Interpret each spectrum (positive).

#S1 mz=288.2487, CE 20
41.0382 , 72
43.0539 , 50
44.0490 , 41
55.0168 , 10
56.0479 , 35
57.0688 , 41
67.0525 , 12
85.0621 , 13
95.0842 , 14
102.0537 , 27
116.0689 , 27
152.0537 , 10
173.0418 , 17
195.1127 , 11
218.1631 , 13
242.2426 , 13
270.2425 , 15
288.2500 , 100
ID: Ion formula probably C16H34NO3+. This scan alone may not settle the call. The spectrum may be mixed. Observed at 10.4 min.
Annotated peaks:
  41.0382: C3H5+
  43.0539: C3H7+
  44.0490: C2H6N+
  55.0168: C3H3O+
  56.0479: C3H6N+
  57.0688: C4H9+
  67.0525: C5H7+
  95.0842: C7H11+
  102.0537: C4H8NO2+
  116.0689: C5H10NO2+
  270.2425: C16H32NO2+
  288.2500: precursor

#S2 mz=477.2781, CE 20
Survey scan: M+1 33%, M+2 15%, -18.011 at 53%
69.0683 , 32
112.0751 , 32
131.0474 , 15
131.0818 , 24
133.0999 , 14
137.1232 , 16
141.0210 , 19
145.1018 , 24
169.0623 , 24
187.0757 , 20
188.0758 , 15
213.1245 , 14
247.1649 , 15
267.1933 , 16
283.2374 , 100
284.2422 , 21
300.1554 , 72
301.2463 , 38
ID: Ion formula probably C27H41O7+. This scan alone may not settle the call. Observed at 10.4 min.
Annotated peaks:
  69.0683: C5H9+
  131.0474: C9H7O+
  133.0999: C10H13+
  145.1018: C11H13+
  169.0623: C12H9O+
  187.0757: C12H11O2+
  213.1245: C15H17O+
  267.1933: C16H27O3+
  283.2374: C21H31+

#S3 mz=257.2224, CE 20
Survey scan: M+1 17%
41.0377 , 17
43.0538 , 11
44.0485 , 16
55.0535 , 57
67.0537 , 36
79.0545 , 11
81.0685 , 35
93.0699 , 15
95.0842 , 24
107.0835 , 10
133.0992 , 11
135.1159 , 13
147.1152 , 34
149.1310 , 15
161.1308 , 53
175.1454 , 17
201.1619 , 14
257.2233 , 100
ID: Ion formula probably C19H29+. Observed at 10.4 min.
Annotated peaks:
  41.0377: C3H5+
  43.0538: C3H7+
  55.0535: C4H7+
  67.0537: C5H7+
  79.0545: C6H7+
  81.0685: C6H9+
  93.0699: C7H9+
  95.0842: C7H11+
  107.0835: C8H11+
  133.0992: C10H13+
  135.1159: C10H15+
  147.1152: C11H15+
  149.1310: C11H17+
  161.1308: C12H17+
  175.1454: C13H19+
  201.1619: C15H21+
  257.2233: precursor

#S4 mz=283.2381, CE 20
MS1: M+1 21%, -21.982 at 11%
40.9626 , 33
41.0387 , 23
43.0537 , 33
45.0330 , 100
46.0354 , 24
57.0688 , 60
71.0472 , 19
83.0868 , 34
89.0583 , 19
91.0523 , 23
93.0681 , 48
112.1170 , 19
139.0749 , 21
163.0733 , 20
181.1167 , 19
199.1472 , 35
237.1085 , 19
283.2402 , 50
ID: By mass alone: 89.0583 C4H9O2+, 83.0868 C6H11+, 57.0688 C4H9+, 45.0330 C2H5O+, 43.0537 C3H7+, 41.0387 C3H5+. Tentative formulas, best first: C16H31N2O2+ 0.17. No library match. Observed at 10.4 min.

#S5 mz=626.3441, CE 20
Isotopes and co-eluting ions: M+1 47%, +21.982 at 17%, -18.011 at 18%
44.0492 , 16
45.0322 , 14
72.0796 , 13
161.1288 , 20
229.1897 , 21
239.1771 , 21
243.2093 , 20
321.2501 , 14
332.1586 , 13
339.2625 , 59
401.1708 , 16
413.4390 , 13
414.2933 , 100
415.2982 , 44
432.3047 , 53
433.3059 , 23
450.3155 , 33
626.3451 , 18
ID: C32H52NO11+; most likely C32H51NO11 as [M+H]+. No structure assigned. This scan alone may not settle the call. Observed at 10.4 min.
Annotated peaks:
  44.0492: C2H6N+
  45.0322: C2H5O+
  72.0796: C4H10N+
  239.1771: C18H23+
  243.2093: C18H27+
  339.2625: C24H35O+
  450.3155: C26H44NO5+
  626.3451: precursor
Ranked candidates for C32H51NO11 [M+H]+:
  Glycochenodeoxycholic acid 3-glucuronide, CC(CCC(=O)NCC(=O)O)C1CCC2C3C(O)CC4CC(OC5OC(C(=O)O)C(O)C(O)C5O)CCC4(C)C3CCC12C: 23%
  something else: 77%

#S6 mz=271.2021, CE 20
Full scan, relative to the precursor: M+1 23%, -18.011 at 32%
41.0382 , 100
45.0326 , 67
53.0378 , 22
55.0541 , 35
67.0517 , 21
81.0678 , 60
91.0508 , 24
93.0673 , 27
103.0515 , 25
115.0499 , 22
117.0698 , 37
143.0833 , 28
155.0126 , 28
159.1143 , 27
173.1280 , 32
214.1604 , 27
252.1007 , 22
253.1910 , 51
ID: Ion formula probably C19H27O+. Observed at 10.4 min.
Annotated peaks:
  41.0382: C3H5+
  45.0326: C2H5O+
  53.0378: C4H5+
  55.0541: C4H7+
  81.0678: C6H9+
  117.0698: C9H9+
  143.0833: C11H11+
  159.1143: C12H15+
  253.1910: C19H25+

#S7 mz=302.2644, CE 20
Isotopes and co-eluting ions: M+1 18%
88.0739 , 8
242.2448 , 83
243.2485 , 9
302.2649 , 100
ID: Tentatively 3-[dodecyl(2-hydroxyethyl)amino]propanoic acid, CCCCCCCCCCCCN(CCO)CCC(=O)O or a related isomer (C17H35NO3, [M+H]+). Observed at 10.5 min.
Annotated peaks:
  88.0739: C4H10NO+
  242.2448: C15H32NO+
  302.2649: precursor
Ranked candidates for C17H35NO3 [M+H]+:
  3-[dodecyl(2-hydroxyethyl)amino]propanoic acid, CCCCCCCCCCCCN(CCO)CCC(=O)O: 63%
  something else: 37%

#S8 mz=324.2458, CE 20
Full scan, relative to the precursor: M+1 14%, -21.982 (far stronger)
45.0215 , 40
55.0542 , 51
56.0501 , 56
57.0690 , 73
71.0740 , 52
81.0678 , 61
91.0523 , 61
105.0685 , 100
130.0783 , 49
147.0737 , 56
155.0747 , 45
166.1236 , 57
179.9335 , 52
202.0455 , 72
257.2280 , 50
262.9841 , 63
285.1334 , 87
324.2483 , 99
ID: Ion formula probably C17H35NNaO3+. Another ion of the same compound would help confirm this. Observed at 10.5 min.

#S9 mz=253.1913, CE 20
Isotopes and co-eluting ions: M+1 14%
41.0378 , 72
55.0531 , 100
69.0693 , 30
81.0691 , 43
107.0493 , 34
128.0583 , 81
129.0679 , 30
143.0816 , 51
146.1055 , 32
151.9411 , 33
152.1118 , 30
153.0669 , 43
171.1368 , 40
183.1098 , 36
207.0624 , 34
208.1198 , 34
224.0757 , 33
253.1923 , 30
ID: Ion formula probably C19H25+. This scan alone may not settle the call. Much of the strong signal is not assigned to this ion. Observed at 10.5 min.

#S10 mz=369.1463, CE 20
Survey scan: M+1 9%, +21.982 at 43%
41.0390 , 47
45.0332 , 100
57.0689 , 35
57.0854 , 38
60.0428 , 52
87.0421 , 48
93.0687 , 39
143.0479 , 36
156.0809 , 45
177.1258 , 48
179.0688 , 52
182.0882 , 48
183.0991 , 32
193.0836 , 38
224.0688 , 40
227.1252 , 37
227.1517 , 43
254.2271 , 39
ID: By mass alone: 87.0421 C4H7O2+, 60.0428 C2H6NO+, 57.0689 C4H9+, 45.0332 C2H5O+, 41.0390 C3H5+. No formula scored well. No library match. Observed at 10.5 min.

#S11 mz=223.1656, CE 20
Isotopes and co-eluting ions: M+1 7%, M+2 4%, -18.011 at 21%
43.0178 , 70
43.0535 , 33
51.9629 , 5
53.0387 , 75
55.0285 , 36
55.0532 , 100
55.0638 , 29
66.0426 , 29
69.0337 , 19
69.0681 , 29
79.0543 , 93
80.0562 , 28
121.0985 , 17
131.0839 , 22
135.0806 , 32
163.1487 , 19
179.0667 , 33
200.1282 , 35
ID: Ion formula probably C14H23O2+. This scan alone may not settle the call. Observed at 10.5 min.
Annotated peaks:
  43.0178: C2H3O+
  43.0535: C3H7+
  53.0387: C4H5+
  55.0532: C4H7+
  69.0337: C4H5O+
  69.0681: C5H9+
  79.0543: C6H7+
  135.0806: C9H11O+
  163.1487: C12H19+

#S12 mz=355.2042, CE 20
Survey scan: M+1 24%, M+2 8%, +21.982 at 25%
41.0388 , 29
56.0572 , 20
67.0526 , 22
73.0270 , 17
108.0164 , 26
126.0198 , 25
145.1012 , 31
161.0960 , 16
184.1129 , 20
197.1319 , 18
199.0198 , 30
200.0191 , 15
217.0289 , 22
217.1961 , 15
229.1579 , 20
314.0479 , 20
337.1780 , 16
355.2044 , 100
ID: By mass alone: 73.0270 C3H5O2+, 41.0388 C3H5+. No formula scored well. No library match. Observed at 10.5 min.

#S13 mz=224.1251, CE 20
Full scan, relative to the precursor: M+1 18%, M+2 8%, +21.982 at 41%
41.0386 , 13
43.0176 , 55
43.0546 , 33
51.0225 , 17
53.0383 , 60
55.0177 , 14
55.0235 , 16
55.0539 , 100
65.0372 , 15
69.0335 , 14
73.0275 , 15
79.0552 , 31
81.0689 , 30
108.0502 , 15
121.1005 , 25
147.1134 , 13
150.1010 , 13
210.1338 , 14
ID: Composition C12H18NO3+; not identified further. This scan alone may not settle the call. Observed at 10.5 min.
Annotated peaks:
  41.0386: C3H5+
  43.0176: C2H3O+
  43.0546: C3H7+
  51.0225: C4H3+
  53.0383: C4H5+
  55.0177: C3H3O+
  55.0539: C4H7+
  65.0372: C5H5+
  69.0335: C4H5O+
  73.0275: C3H5O2+
  79.0552: C6H7+
  81.0689: C6H9+
  121.1005: C9H13+

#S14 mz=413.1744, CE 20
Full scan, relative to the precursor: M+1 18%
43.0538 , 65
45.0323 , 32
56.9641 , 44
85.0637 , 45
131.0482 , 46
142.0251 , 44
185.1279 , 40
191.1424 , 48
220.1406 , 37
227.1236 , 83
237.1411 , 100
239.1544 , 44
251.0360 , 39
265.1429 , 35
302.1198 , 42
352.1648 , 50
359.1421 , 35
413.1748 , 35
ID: Neutral losses: 3 H2O to 359.1421, C6H8O6 to 237.1411. By mass alone: 45.0323 C2H5O+, 43.0538 C3H7+. No formula scored well. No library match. Observed at 10.5 min.

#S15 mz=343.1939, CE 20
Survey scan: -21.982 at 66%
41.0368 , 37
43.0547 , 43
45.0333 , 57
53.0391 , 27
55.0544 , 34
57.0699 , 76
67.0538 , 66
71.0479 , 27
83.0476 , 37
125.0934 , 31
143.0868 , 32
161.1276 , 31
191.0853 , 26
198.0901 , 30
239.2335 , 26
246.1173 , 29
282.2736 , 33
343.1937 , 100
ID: By mass alone: 57.0699 C4H9+, 55.0544 C4H7+, 53.0391 C4H5+, 45.0333 C2H5O+, 43.0547 C3H7+, 41.0368 C3H5+. No formula scored well. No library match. Observed at 10.5 min.

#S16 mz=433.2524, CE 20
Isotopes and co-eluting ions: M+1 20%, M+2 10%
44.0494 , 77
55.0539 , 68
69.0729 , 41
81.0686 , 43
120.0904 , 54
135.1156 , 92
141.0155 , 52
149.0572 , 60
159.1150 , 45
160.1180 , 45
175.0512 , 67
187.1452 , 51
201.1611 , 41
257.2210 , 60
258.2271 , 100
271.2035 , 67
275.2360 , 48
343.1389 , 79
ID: Ion formula probably C25H37O6+. This scan alone may not settle the call. Much of the strong signal is not assigned to this ion. Observed at 10.5 min.

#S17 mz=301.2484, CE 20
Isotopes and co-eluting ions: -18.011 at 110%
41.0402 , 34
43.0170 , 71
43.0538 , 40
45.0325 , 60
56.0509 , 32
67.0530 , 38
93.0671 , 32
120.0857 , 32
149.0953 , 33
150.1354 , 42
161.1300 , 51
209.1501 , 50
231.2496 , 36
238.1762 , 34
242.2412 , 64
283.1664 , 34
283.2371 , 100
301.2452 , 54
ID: Neutral losses: H2O to 283.2371. By mass alone: 56.0509 C3H6N+, 45.0325 C2H5O+, 43.0538 C3H7+, 43.0170 C2H3O+, 41.0402 C3H5+. No formula scored well. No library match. Observed at 10.5 min.

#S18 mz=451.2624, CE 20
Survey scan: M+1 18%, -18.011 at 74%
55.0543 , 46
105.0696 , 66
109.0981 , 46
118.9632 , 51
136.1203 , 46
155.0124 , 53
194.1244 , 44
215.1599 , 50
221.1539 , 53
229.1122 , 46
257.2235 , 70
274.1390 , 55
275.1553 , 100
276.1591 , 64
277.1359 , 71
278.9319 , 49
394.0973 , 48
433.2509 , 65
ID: Neutral losses: H2O to 433.2509. By mass alone: 55.0543 C4H7+. No formula scored well. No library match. Observed at 10.5 min.

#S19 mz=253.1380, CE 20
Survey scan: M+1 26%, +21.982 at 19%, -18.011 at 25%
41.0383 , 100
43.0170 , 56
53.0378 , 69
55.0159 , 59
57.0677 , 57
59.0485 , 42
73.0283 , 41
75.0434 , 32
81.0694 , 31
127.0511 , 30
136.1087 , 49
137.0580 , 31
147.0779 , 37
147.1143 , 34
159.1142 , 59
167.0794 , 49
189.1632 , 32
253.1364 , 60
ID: By mass alone: 75.0434 C3H7O2+, 73.0283 C3H5O2+, 59.0485 C3H7O+, 57.0677 C4H9+, 55.0159 C3H3O+, 43.0170 C2H3O+, 41.0383 C3H5+. No formula scored well. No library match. Observed at 10.5 min.

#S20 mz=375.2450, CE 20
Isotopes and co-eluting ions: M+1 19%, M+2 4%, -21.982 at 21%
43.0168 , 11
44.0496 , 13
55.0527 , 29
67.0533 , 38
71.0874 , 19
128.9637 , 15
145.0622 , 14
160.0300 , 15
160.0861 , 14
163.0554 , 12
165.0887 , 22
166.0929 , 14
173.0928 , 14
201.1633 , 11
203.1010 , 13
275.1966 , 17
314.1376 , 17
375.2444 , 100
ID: By mass alone: 55.0527 C4H7+, 44.0496 C2H6N+, 43.0168 C2H3O+. Tentative formulas, best first: C18H35N2O6+ 0.15. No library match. Observed at 10.5 min.

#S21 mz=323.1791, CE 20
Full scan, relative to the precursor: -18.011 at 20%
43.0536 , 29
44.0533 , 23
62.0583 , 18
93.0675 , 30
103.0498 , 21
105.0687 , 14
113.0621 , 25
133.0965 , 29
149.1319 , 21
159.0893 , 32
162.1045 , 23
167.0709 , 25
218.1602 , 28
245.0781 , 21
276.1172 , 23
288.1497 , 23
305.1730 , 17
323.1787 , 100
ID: By mass alone: 62.0583 C2H8NO+, 43.0536 C3H7+. No formula scored well. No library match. Observed at 10.5 min.

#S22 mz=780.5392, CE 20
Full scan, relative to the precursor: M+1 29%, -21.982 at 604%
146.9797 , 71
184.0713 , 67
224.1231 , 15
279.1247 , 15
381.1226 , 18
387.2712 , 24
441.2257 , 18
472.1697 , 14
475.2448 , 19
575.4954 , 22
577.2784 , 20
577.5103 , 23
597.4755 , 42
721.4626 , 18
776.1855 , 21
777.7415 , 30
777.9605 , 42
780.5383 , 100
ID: Ion formula probably C42H80NNaO8P+. Another ion of the same compound would help confirm this. Observed at 10.6 min.
Annotated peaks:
  146.9797: C2H5NaO4P+
  224.1231: C10H19NNaO3+
  780.5383: precursor

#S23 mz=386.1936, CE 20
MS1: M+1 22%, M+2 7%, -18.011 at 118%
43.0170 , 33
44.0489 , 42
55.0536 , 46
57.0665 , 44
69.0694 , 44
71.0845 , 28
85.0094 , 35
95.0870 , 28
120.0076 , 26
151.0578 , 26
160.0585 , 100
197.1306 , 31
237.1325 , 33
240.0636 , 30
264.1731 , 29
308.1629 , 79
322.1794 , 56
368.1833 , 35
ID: Neutral losses: H2O to 368.1833, CH2O2 + H2O to 322.1794. Tentative formulas, best first: C22H28NO5+ 0.83; C17H33NNaO5S+ 0.15. If right, neutral C22H27NO5, [M+H]+. Assuming C22H28NO5+: fragments: 368.1833 C22H26NO4+, 322.1794 C21H24NO2+, 308.1629 C20H22NO2+, 264.1731 C19H22N+, 240.0636 C14H10NO3+, 197.1306 C15H17+, 160.0585 C6H10NO4+, 151.0578 C5H11O5+, 71.0845 C5H11+, 69.0694 C5H9+, 55.0536 C4H7+, 44.0489 C2H6N+, 43.0170 C2H3O+. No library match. Observed at 10.6 min.

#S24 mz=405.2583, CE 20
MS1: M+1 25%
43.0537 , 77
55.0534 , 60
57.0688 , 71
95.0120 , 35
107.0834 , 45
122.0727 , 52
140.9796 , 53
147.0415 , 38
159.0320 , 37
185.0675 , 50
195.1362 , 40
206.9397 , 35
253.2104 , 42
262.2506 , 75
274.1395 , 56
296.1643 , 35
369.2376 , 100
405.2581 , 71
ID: Neutral losses: 2 H2O to 369.2376. By mass alone: 57.0688 C4H9+, 55.0534 C4H7+, 43.0537 C3H7+. No formula scored well. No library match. Observed at 10.6 min.

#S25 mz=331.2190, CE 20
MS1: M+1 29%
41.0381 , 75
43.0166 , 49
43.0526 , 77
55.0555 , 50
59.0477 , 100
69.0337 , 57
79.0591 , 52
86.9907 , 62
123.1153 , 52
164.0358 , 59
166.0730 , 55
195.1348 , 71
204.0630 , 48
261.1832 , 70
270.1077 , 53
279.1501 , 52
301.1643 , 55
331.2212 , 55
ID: By mass alone: 59.0477 C3H7O+, 55.0555 C4H7+, 43.0526 C3H7+, 43.0166 C2H3O+, 41.0381 C3H5+. No formula scored well. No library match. Observed at 10.6 min.

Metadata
Species: Homo sapiens
MS platform: Bruker TIMS tof MS
Material: urine
Extract: FASP filtrate
Sample metadata: sample source: Urine; factor: Metabolite peak Area
Dataset: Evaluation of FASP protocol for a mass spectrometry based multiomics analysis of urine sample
